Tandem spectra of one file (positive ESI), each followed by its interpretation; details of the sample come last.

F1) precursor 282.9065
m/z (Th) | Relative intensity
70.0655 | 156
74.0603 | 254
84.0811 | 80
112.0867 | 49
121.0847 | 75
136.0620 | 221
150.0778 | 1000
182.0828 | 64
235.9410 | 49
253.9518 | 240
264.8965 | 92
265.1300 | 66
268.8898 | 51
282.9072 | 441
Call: Low-mass fragments fit 74.0603 C3H8NO+, 70.0655 C4H8N+. Often a marker: 70.0655 (proline immonium); isomers are possible. It comes off at 0.4 min.

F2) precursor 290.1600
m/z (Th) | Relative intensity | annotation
60.0813 | 89 | C3H10N+
70.0655 | 103 | C4H8N+
84.0809 | 43 | C5H10N+
85.0287 | 309 | C4H5O2+
101.0597 | 79 | C5H9O2+
111.0442 | 177 | C6H7O2+
129.0545 | 102 | C6H9O3+
147.0652 | 96 | C6H11O4+
159.0281 | 1000 | C6H7O5+
213.0765 | 78 | C10H13O5+ (loss of C3H11NO)
231.0868 | 87 | C10H15O6+ (loss of C3H9N)
290.1608 | 360 | C13H24NO6+ (precursor)
Call: Tentatively the lipid CAR 6:1;O2 (C13H23NO6, [M+H]+). It comes off at 0.4 min.

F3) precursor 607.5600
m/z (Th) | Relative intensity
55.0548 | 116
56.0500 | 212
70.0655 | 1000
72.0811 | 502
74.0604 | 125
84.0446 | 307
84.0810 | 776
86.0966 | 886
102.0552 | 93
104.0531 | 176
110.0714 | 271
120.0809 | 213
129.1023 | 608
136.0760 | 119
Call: Low-mass fragments fit 136.0760 C8H10NO+, 129.1023 C6H13N2O+, 120.0809 C8H10N+, 110.0714 C5H8N3+, 102.0552 C4H8NO2+, 86.0966 C5H12N+, 84.0810 C5H10N+, 84.0446 C4H6NO+, 74.0604 C3H8NO+, 72.0811 C4H10N+, 70.0655 C4H8N+, 56.0500 C3H6N+, 55.0548 C4H7+. Often a marker: 120.0809 (phenylalanine immonium), 110.0714 (histidine immonium), 86.0966 (leucine or isoleucine immonium); isomers are possible. It comes off at 3.7 min.

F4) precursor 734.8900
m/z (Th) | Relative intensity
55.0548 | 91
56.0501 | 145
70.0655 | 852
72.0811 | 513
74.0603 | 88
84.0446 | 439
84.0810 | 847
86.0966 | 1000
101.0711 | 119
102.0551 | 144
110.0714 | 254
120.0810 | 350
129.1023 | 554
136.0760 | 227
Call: Low-mass fragments fit 136.0760 C8H10NO+, 129.1023 C6H13N2O+, 120.0810 C8H10N+, 110.0714 C5H8N3+, 102.0551 C4H8NO2+, 101.0711 C4H9N2O+, 86.0966 C5H12N+, 84.0810 C5H10N+, 84.0446 C4H6NO+, 74.0603 C3H8NO+, 72.0811 C4H10N+, 70.0655 C4H8N+, 56.0501 C3H6N+, 55.0548 C4H7+. Often a marker: 136.0760 (tyrosine immonium), 120.0810 (phenylalanine immonium), 110.0714 (histidine immonium); isomers are possible. It comes off at 4.3 min.

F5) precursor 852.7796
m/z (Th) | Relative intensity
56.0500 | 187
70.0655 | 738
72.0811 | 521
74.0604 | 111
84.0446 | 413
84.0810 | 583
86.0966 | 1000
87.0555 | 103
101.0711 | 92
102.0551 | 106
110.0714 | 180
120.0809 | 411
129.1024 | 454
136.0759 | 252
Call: Low-mass fragments fit 136.0759 C8H10NO+, 129.1024 C6H13N2O+, 120.0809 C8H10N+, 110.0714 C5H8N3+, 102.0551 C4H8NO2+, 101.0711 C4H9N2O+, 87.0555 C3H7N2O+, 86.0966 C5H12N+, 84.0810 C5H10N+, 84.0446 C4H6NO+, 74.0604 C3H8NO+, 72.0811 C4H10N+, 70.0655 C4H8N+, 56.0500 C3H6N+. Often a marker: 136.0759 (tyrosine immonium), 120.0809 (phenylalanine immonium), 110.0714 (histidine immonium); isomers are possible. It comes off at 4.6 min.

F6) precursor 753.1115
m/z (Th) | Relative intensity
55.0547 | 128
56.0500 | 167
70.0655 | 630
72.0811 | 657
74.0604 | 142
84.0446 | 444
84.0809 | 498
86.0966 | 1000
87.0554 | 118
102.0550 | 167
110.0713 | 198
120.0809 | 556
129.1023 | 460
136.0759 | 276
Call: Low-mass fragments fit 136.0759 C8H10NO+, 129.1023 C6H13N2O+, 120.0809 C8H10N+, 110.0713 C5H8N3+, 102.0550 C4H8NO2+, 87.0554 C3H7N2O+, 86.0966 C5H12N+, 84.0809 C5H10N+, 84.0446 C4H6NO+, 74.0604 C3H8NO+, 72.0811 C4H10N+, 70.0655 C4H8N+, 56.0500 C3H6N+, 55.0547 C4H7+. Often a marker: 136.0759 (tyrosine immonium), 120.0809 (phenylalanine immonium), 110.0713 (histidine immonium); isomers are possible. It comes off at 4.8 min.

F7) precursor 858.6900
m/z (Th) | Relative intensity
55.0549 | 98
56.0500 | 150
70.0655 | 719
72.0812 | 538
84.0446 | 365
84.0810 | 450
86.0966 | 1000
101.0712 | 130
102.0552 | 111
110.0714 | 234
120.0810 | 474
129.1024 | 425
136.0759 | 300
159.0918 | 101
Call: Low-mass fragments fit 159.0918 C10H11N2+, 136.0759 C8H10NO+, 129.1024 C6H13N2O+, 120.0810 C8H10N+, 110.0714 C5H8N3+, 102.0552 C4H8NO2+, 101.0712 C4H9N2O+, 86.0966 C5H12N+, 84.0810 C5H10N+, 84.0446 C4H6NO+, 72.0812 C4H10N+, 70.0655 C4H8N+, 56.0500 C3H6N+, 55.0549 C4H7+. Often a marker: 136.0759 (tyrosine immonium), 120.0810 (phenylalanine immonium), 110.0714 (histidine immonium); isomers are possible. It comes off at 5.1 min.

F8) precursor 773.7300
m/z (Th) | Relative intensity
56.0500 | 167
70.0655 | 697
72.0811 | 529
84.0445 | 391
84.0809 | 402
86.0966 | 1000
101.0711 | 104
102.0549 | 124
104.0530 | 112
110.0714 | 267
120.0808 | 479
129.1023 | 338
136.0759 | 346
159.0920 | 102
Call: Low-mass fragments fit 159.0920 C10H11N2+, 136.0759 C8H10NO+, 129.1023 C6H13N2O+, 120.0808 C8H10N+, 110.0714 C5H8N3+, 102.0549 C4H8NO2+, 101.0711 C4H9N2O+, 86.0966 C5H12N+, 84.0809 C5H10N+, 84.0445 C4H6NO+, 72.0811 C4H10N+, 70.0655 C4H8N+, 56.0500 C3H6N+. Often a marker: 136.0759 (tyrosine immonium), 120.0808 (phenylalanine immonium), 110.0714 (histidine immonium); isomers are possible. It comes off at 5.2 min.

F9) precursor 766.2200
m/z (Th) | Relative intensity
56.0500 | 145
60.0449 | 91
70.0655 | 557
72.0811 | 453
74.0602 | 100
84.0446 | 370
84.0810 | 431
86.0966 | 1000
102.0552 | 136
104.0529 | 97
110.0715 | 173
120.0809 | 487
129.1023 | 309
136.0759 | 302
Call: Low-mass fragments fit 136.0759 C8H10NO+, 129.1023 C6H13N2O+, 120.0809 C8H10N+, 110.0715 C5H8N3+, 102.0552 C4H8NO2+, 86.0966 C5H12N+, 84.0810 C5H10N+, 84.0446 C4H6NO+, 74.0602 C3H8NO+, 72.0811 C4H10N+, 70.0655 C4H8N+, 60.0449 C2H6NO+, 56.0500 C3H6N+. Often a marker: 136.0759 (tyrosine immonium), 120.0809 (phenylalanine immonium), 110.0715 (histidine immonium); isomers are possible. It comes off at 5.2 min.

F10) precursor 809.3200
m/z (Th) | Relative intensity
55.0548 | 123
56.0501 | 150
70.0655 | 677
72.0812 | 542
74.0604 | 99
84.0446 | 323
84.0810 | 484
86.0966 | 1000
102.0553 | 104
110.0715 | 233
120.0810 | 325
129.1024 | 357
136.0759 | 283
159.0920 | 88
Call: Low-mass fragments fit 159.0920 C10H11N2+, 136.0759 C8H10NO+, 129.1024 C6H13N2O+, 120.0810 C8H10N+, 110.0715 C5H8N3+, 102.0553 C4H8NO2+, 86.0966 C5H12N+, 84.0810 C5H10N+, 84.0446 C4H6NO+, 74.0604 C3H8NO+, 72.0812 C4H10N+, 70.0655 C4H8N+, 56.0501 C3H6N+, 55.0548 C4H7+. Often a marker: 136.0759 (tyrosine immonium), 120.0810 (phenylalanine immonium), 110.0715 (histidine immonium); isomers are possible. It comes off at 5.5 min.

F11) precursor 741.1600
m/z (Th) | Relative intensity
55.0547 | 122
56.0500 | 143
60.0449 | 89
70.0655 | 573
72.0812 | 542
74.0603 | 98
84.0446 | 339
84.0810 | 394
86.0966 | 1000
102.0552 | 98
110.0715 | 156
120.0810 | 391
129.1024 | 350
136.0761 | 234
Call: Low-mass fragments fit 136.0761 C8H10NO+, 129.1024 C6H13N2O+, 120.0810 C8H10N+, 110.0715 C5H8N3+, 102.0552 C4H8NO2+, 86.0966 C5H12N+, 84.0810 C5H10N+, 84.0446 C4H6NO+, 74.0603 C3H8NO+, 72.0812 C4H10N+, 70.0655 C4H8N+, 60.0449 C2H6NO+, 56.0500 C3H6N+, 55.0547 C4H7+. Often a marker: 136.0761 (tyrosine immonium), 120.0810 (phenylalanine immonium), 110.0715 (histidine immonium); isomers are possible. It comes off at 5.5 min.

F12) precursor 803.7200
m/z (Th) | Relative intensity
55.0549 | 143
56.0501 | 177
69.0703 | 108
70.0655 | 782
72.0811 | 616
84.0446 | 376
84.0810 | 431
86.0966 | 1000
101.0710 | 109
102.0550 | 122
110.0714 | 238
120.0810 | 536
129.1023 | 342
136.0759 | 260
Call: Low-mass fragments fit 136.0759 C8H10NO+, 129.1023 C6H13N2O+, 120.0810 C8H10N+, 110.0714 C5H8N3+, 102.0550 C4H8NO2+, 101.0710 C4H9N2O+, 86.0966 C5H12N+, 84.0810 C5H10N+, 84.0446 C4H6NO+, 72.0811 C4H10N+, 70.0655 C4H8N+, 69.0703 C5H9+, 56.0501 C3H6N+, 55.0549 C4H7+. Often a marker: 136.0759 (tyrosine immonium), 120.0810 (phenylalanine immonium), 110.0714 (histidine immonium); isomers are possible. It comes off at 5.8 min.

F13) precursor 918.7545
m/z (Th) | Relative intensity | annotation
55.0548 | 97 | C4H7+
56.0500 | 186 | 
70.0655 | 710 | 
72.0812 | 604 | 
84.0446 | 349 | 
84.0810 | 475 | 
86.0966 | 1000 | 
87.0558 | 91 | 
101.0712 | 122 | 
110.0714 | 212 | 
120.0809 | 469 | 
129.1024 | 436 | 
136.0760 | 321 | 
159.0923 | 109 | 
Call: Tentative composition C59H100NO6+. It comes off at 5.8 min.

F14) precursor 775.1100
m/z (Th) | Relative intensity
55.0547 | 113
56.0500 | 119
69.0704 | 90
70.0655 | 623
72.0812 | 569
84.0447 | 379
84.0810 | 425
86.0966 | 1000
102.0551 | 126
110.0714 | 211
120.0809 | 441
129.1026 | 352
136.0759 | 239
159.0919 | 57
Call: Low-mass fragments fit 159.0919 C10H11N2+, 136.0759 C8H10NO+, 129.1026 C6H13N2O+, 120.0809 C8H10N+, 110.0714 C5H8N3+, 102.0551 C4H8NO2+, 86.0966 C5H12N+, 84.0810 C5H10N+, 84.0447 C4H6NO+, 72.0812 C4H10N+, 70.0655 C4H8N+, 69.0704 C5H9+, 56.0500 C3H6N+, 55.0547 C4H7+. Often a marker: 136.0759 (tyrosine immonium), 120.0809 (phenylalanine immonium), 110.0714 (histidine immonium); isomers are possible. It comes off at 5.8 min.

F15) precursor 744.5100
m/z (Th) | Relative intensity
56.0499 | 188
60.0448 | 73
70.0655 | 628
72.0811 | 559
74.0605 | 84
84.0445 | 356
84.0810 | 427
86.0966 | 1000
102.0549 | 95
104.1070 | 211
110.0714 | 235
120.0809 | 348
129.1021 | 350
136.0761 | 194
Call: Low-mass fragments fit 136.0761 C8H10NO+, 129.1021 C6H13N2O+, 120.0809 C8H10N+, 110.0714 C5H8N3+, 104.1070 C5H14NO+, 102.0549 C4H8NO2+, 86.0966 C5H12N+, 84.0810 C5H10N+, 84.0445 C4H6NO+, 74.0605 C3H8NO+, 72.0811 C4H10N+, 70.0655 C4H8N+, 60.0448 C2H6NO+, 56.0499 C3H6N+. Often a marker: 136.0761 (tyrosine immonium), 120.0809 (phenylalanine immonium), 110.0714 (histidine immonium); isomers are possible. It comes off at 5.9 min.

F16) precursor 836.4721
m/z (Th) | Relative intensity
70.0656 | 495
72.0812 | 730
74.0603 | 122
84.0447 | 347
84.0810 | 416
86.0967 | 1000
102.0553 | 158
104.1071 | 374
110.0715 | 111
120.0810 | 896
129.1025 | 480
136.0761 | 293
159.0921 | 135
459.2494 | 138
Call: Low-mass fragments fit 159.0921 C10H11N2+, 136.0761 C8H10NO+, 129.1025 C6H13N2O+, 120.0810 C8H10N+, 110.0715 C5H8N3+, 104.1071 C5H14NO+, 102.0553 C4H8NO2+, 86.0967 C5H12N+, 84.0810 C5H10N+, 84.0447 C4H6NO+, 74.0603 C3H8NO+, 72.0812 C4H10N+, 70.0656 C4H8N+. Often a marker: 136.0761 (tyrosine immonium), 120.0810 (phenylalanine immonium), 104.1071 (choline); isomers are possible. It comes off at 6.3 min.

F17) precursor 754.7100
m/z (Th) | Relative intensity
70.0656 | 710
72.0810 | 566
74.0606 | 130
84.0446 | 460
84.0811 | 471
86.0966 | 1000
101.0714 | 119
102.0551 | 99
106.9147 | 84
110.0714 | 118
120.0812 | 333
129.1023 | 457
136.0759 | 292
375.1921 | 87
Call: Tentative formulas, best first: C50H92NO3+, score 0.23. Low-mass fragments fit 136.0759 C8H10NO+, 129.1023 C6H13N2O+, 120.0812 C8H10N+, 110.0714 C5H8N3+, 102.0551 C4H8NO2+, 101.0714 C4H9N2O+, 86.0966 C5H12N+, 84.0811 C5H10N+, 84.0446 C4H6NO+, 74.0606 C3H8NO+, 72.0810 C4H10N+, 70.0656 C4H8N+. Often a marker: 136.0759 (tyrosine immonium), 120.0812 (phenylalanine immonium), 86.0966 (leucine or isoleucine immonium); isomers are possible. It comes off at 6.5 min.

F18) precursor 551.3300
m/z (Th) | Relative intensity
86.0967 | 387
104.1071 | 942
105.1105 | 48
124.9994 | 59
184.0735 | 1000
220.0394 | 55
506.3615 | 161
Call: Tentative formulas, best first: C27H48N2NaO8+, score 0.35. Low-mass fragments fit 104.1071 C5H14NO+, 86.0967 C5H12N+. Often a marker: 104.1071 (choline); isomers are possible. It comes off at 6.8 min.

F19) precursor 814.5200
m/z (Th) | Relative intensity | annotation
71.0863 | 65 | C5H11+
83.1106 | 70 | 
86.0966 | 104 | C5H12N+
124.9996 | 105 | C2H6O4P+
184.0739 | 1000 | C5H15NO4P+
185.0768 | 151 | 
585.4714 | 74 | C34H65O7+
756.5611 | 131 | 
Call: Tentative composition C43H77NO11P+. Likely class: Glycerophospholipids. It comes off at 9.1 min.

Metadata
Species: Mus musculus
Acquired on: Q Exactive
Preparation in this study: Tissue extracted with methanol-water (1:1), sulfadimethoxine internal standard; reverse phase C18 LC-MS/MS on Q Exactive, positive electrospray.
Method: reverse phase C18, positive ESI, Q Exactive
Extract: methanol-water (1:1)
Data set: ABX 3D Mouse Plates 1-16
